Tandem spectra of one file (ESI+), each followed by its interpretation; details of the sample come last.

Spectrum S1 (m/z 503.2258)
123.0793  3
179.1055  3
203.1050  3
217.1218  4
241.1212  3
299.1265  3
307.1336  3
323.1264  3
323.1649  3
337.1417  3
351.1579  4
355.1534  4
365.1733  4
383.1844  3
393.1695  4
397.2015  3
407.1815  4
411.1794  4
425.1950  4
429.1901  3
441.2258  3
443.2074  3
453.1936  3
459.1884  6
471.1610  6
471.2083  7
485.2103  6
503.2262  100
Best ion formula, uncertain: C27H35O9+. (p = 0.60). Observed at 452 s.
Assigned peaks: 123.0793 = C8H11O+; 179.1055 = C11H15O2+; 203.1050 = C13H15O2+; 217.1218 = C14H17O2+; 241.1212 = C16H17O2+; 299.1265 = C18H19O4+; 323.1264 = C20H19O4+; 337.1417 = C21H21O4+; 351.1579 = C22H23O4+; 355.1534 = C21H23O5+; 365.1733 = C23H25O4+; 383.1844 = C23H27O5+; 393.1695 = C24H25O5+; 411.1794 = C24H27O6+ loss of C3H8O3; 425.1950 = C25H29O6+ loss of C2H6O3; 429.1901 = C24H29O7+ loss of C3H6O2; 441.2258 = C26H33O6+ loss of CH2O3; 503.2262 = C27H35O9+ precursor
Possible structures for C27H34O9 [M+H]+ (probability): 10% Cyclocalamin, COC(=O)CC1OC(C)(C)C2C(=O)C(O)C3(C)C(CCC4(C)C(c5ccoc5)OC(=O)C5OC543)C12C; 7% Isocyclocalamin, COC(=O)CC1OC(C)(C)C2C(O)C(=O)C3(C)C(CCC4(C)C(c5ccoc5)OC(=O)C5OC543)C12C; 83% none of these

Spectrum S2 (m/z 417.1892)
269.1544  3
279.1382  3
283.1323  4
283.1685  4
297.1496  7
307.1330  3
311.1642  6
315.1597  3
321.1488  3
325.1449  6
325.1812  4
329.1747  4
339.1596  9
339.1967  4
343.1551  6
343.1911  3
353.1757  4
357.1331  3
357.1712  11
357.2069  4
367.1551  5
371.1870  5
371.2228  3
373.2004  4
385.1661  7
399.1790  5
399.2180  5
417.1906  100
Best ion formula, uncertain: C23H29O7+. Another ion of the same compound would help confirm this. Observed at 459 s.

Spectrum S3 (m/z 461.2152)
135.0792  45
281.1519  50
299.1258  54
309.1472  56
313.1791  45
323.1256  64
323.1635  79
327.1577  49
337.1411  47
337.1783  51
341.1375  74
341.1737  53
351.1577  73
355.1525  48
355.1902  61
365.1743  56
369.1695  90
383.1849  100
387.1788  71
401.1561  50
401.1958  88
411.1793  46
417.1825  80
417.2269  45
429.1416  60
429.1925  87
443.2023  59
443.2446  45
C25H33O8+; most likely C25H32O8 as [M+H]+. No structure assigned. (p = 0.77). Observed at 471 s.
Assigned peaks: 135.0792 = C9H11O+; 281.1519 = C19H21O2+; 299.1258 = C18H19O4+; 309.1472 = C20H21O3+; 313.1791 = C20H25O3+; 323.1635 = C21H23O3+; 327.1577 = C20H23O4+; 337.1783 = C22H25O3+; 341.1375 = C20H21O5+; 341.1737 = C21H25O4+; 351.1577 = C22H23O4+; 355.1525 = C21H23O5+; 355.1902 = C22H27O4+; 365.1743 = C23H25O4+ loss of C2H8O4; 369.1695 = C22H25O5+ loss of C3H8O3; 383.1849 = C23H27O5+ loss of C2H6O3; 387.1788 = C22H27O6+ loss of C3H6O2; 401.1561 = C22H25O7+ loss of C3H8O; 401.1958 = C23H29O6+ loss of C2H4O2; 411.1793 = C24H27O6+ loss of CH6O2; 417.2269 = C24H33O6+ loss of CO2

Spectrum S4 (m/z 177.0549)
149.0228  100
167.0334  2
Tentatively Monoethyl phthalate, CCOC(=O)c1ccccc1C(=O)O (C10H10O4, [M+H-H2O]+). (p = 0.63). Observed at 472 s.
Assigned peaks: 149.0228 = C8H5O3+ loss of C2H4
Possible structures for C10H10O4 [M+H-H2O]+ (probability): 63% Monoethyl phthalate, CCOC(=O)c1ccccc1C(=O)O; 37% none of these

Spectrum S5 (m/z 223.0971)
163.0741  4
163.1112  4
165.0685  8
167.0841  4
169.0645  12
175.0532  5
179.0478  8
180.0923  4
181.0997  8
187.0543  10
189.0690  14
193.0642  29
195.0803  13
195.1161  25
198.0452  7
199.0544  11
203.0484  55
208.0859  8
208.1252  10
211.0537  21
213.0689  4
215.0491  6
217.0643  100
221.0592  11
Best ion formula, uncertain: C12H15O4+. This scan alone may not settle the call. Observed at 473 s.

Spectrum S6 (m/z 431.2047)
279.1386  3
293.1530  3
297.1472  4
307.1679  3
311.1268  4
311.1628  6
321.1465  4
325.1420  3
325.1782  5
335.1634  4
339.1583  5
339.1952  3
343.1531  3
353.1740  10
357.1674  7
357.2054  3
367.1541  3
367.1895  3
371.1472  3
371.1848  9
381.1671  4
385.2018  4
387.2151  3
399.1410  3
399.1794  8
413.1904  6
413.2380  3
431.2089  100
Precursor loses CO2 to 387.2151. Tentative formulas, best first: C24H31O7+ 0.87. If right, neutral C24H30O7, [M+H]+. Assuming C24H31O7+: peaks explained: 399.1794 C23H27O6+, 387.2151 C23H31O5+, 381.1671 C23H25O5+, 371.1848 C22H27O5+, 371.1472 C21H23O6+, 367.1895 C23H27O4+, 357.2054 C22H29O4+, 357.1674 C21H25O5+, 353.1740 C22H25O4+, 343.1531 C20H23O5+, 339.1952 C22H27O3+, 339.1583 C21H23O4+, 335.1634 C22H23O3+, 325.1782 C21H25O3+, 325.1420 C20H21O4+, 321.1465 C21H21O3+, 311.1628 C20H23O3+, 311.1268 C19H19O4+, 307.1679 C21H23O2+, 297.1472 C19H21O3+, 293.1530 C20H21O2+. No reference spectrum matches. Observed at 491 s.

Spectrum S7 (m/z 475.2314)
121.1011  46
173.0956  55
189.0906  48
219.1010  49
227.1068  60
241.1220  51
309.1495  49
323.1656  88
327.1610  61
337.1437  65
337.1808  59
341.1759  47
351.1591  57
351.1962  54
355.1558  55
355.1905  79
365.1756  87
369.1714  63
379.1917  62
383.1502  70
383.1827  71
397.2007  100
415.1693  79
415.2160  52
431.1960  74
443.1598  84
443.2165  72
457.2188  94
Ion formula C26H35O8+; adduct and structure open. This scan alone may not settle the call. Observed at 497 s.

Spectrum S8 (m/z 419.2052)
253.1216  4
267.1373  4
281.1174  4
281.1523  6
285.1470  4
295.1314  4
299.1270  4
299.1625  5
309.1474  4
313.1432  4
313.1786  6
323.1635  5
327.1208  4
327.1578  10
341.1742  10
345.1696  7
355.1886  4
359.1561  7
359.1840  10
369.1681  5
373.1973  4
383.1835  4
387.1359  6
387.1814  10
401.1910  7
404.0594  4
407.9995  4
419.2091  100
Best ion formula, uncertain: C23H31O7+. This scan alone may not settle the call. (p = 0.90). Observed at 499 s.
Assigned peaks: 253.1216 = C17H17O2+; 267.1373 = C18H19O2+; 281.1523 = C19H21O2+; 285.1470 = C18H21O3+; 299.1270 = C18H19O4+; 299.1625 = C19H23O3+; 309.1474 = C20H21O3+; 313.1432 = C19H21O4+; 313.1786 = C20H25O3+; 323.1635 = C21H23O3+ loss of C2H8O4; 327.1578 = C20H23O4+ loss of C3H8O3; 341.1742 = C21H25O4+ loss of C2H6O3; 345.1696 = C20H25O5+ loss of C3H6O2; 355.1886 = C22H27O4+ loss of CH2O2 + H2O; 359.1840 = C21H27O5+ loss of C2H4O2; 369.1681 = C22H25O5+ loss of CH6O2; 383.1835 = C23H27O5+ loss of 2 H2O; 419.2091 = C23H31O7+ precursor

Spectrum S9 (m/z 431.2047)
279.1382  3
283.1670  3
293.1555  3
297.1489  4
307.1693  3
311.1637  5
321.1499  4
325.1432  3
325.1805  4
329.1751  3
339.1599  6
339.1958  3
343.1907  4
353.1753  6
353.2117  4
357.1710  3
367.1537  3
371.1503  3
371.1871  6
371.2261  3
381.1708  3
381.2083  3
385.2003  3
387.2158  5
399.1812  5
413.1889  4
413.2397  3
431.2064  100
Best ion formula, uncertain: C24H31O7+. This scan alone may not settle the call. Observed at 509 s.

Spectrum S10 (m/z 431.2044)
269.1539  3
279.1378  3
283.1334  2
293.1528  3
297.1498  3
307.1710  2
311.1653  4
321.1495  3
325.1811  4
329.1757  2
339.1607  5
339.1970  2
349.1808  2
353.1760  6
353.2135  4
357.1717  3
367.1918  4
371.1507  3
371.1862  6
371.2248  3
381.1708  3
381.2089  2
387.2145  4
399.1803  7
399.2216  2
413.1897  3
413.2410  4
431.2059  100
Ion formula C24H31O7+; adduct and structure open. This scan alone may not settle the call. Observed at 511 s.

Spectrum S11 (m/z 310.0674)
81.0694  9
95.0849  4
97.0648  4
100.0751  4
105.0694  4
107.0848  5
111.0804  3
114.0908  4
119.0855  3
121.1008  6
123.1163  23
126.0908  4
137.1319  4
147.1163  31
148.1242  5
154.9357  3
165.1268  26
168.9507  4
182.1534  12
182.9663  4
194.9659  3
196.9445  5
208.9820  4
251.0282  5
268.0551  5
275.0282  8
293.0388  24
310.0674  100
Precursor loses C2H2O to 268.0551. Fragments with one fitting formula: 126.0908 C7H12NO+, 119.0855 C9H11+, 114.0908 C6H12NO+, 111.0804 C7H11O+, 107.0848 C8H11+, 105.0694 C8H9+, 100.0751 C5H10NO+, 97.0648 C6H9O+, 95.0849 C7H11+, 81.0694 C6H9+. Formula: undetermined. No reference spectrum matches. Observed at 522 s.

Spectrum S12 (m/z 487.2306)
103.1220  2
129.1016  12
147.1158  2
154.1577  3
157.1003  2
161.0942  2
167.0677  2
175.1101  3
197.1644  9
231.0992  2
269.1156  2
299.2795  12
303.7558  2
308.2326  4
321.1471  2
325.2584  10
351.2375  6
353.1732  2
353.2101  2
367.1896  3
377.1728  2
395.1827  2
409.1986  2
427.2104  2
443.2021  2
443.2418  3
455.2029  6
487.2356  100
Precursor loses CH4O to 455.2029. Fragments with one fitting formula: 157.1003 C12H13+, 147.1158 C11H15+, 129.1016 C6H13N2O+, 103.1220 C5H15N2+. Formula: undetermined. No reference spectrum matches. Observed at 525 s.

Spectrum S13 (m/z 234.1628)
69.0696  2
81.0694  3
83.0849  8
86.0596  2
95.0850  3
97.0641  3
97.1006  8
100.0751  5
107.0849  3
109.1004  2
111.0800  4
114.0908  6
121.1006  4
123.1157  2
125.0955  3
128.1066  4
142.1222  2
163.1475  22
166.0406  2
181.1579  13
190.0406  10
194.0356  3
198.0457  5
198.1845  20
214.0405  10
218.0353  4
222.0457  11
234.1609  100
Best ion formula, uncertain: C12H25ClNO+. Observed at 529 s.

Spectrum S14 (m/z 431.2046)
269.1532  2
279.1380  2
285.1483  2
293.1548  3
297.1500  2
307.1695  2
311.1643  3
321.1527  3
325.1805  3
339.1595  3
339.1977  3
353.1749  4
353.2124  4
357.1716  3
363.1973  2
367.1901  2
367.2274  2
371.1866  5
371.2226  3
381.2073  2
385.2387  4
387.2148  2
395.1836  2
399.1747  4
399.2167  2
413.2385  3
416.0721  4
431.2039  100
Ion formula C24H31O7+; adduct and structure open. This scan alone may not settle the call. Observed at 530 s.

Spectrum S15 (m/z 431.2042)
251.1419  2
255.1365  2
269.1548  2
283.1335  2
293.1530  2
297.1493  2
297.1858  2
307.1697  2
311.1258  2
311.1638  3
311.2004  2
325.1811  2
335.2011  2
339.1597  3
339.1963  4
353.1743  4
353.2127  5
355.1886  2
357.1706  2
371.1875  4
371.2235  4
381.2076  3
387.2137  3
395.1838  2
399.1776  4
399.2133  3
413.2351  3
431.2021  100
Best ion formula, uncertain: C22H32NaO7+. This scan alone may not settle the call. Observed at 544 s.

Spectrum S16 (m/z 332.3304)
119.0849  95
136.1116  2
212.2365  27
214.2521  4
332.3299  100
[M]+ of C23H42N; probably dodecyl-[(4-ethylphenyl)methyl]-dimethylazanium, CCCCCCCCCCCC[N+](C)(C)Cc1ccc(CC)cc1 or a near isomer. (p = 0.72). Observed at 551 s.
Assigned peaks: 119.0849 = C9H11+; 212.2365 = C14H30N+; 214.2521 = C14H32N+; 332.3299 = C23H42N+ precursor
Possible structures for C23H42N [M]+ (probability): 72% dodecyl-[(4-ethylphenyl)methyl]-dimethylazanium, CCCCCCCCCCCC[N+](C)(C)Cc1ccc(CC)cc1; 28% none of these

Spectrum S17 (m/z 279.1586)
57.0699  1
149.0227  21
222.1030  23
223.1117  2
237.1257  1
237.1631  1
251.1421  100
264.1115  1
C16H23O4+; most likely C16H22O4 as [M+H]+. No structure assigned. Observed at 588 s.

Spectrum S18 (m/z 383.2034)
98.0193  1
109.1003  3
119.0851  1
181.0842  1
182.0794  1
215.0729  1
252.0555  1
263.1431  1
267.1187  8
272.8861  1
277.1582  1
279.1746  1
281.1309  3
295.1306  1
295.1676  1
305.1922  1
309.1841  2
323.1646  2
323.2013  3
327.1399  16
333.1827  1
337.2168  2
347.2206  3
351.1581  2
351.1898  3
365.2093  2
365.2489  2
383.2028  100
Tentatively Tributyl citrate, CCCCOC(=O)CC(O)(CC(=O)OCCCC)C(=O)OCCCC (C18H32O7, [M+Na]+). Class: Carboxylic acids and derivatives. (p = 0.61). Observed at 589 s.
Assigned peaks: 109.1003 = C8H13+; 119.0851 = C9H11+; 181.0842 = C10H13O3+; 267.1187 = C12H20NaO5+; 327.1399 = C14H24NaO7+ loss of C4H8; 383.2028 = C18H32NaO7+ precursor
Possible structures for C18H32O7 [M+Na]+ (probability): 61% Tributyl citrate, CCCCOC(=O)CC(O)(CC(=O)OCCCC)C(=O)OCCCC; 4% tris(2-methylpropyl) 2-hydroxypropane-1,2,3-tricarboxylate, CC(C)COC(=O)CC(O)(CC(=O)OCC(C)C)C(=O)OCC(C)C; 3% tributan-2-yl 2-hydroxypropane-1,2,3-tricarboxylate, CCC(C)OC(=O)CC(O)(CC(=O)OC(C)CC)C(=O)OC(C)CC; 32% none of these

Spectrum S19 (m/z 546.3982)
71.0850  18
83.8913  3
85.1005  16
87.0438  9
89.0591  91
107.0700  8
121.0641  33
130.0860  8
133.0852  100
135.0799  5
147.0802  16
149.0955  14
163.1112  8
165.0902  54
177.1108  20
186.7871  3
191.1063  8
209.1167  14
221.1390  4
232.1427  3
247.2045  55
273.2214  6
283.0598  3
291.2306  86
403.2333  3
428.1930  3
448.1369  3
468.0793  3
[M+NH4]+ of C29H52O8; a weak lead is CCCCCCCCCc1ccc(OCCOCCOCCOCCOCCOCCOCCO)cc1 or something close to it. Class: Benzene and substituted derivatives. (p = 0.52). Observed at 600 s.
Assigned peaks: 71.0850 = C5H11+; 85.1005 = C6H13+; 87.0438 = C4H7O2+; 107.0700 = C4H11O3+; 121.0641 = C8H9O+; 135.0799 = C9H11O+; 147.0802 = C10H11O+; 149.0955 = C10H13O+; 163.1112 = C11H15O+; 165.0902 = C10H13O2+; 191.1063 = C12H15O2+; 209.1167 = C12H17O3+; 247.2045 = C17H27O+; 291.2306 = C19H31O2+
Possible structures for C29H52O8 [M+NH4]+ (probability): 22% CCCCCCCCCc1ccc(OCCOCCOCCOCCOCCOCCOCCO)cc1; 18% CCCCCCC(C)(C)c1ccc(OCCOCCOCCOCCOCCOCCOCCO)cc1; 60% none of these

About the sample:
Source given for the study: environmental samples
Mass spectrometer: Q Exactive
Setting: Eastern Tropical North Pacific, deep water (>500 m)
Material: deep seawater dissolved organic matter
Project: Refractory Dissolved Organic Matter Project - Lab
Tags: dissolved organic matter
